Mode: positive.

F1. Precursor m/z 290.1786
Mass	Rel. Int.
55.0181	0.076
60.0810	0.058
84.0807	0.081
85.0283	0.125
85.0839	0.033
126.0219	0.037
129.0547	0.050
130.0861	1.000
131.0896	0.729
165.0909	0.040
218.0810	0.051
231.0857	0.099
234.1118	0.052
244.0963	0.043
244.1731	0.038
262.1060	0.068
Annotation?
Small ions: 130.0861 C6H12NO2+, 129.0547 C6H9O3+, 85.0283 C4H5O2+, 84.0807 C5H10N+, 60.0810 C3H10N+, 55.0181 C3H3O+. RT = 529 s

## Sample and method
Organism: Homo sapiens
Material: meconium
Method: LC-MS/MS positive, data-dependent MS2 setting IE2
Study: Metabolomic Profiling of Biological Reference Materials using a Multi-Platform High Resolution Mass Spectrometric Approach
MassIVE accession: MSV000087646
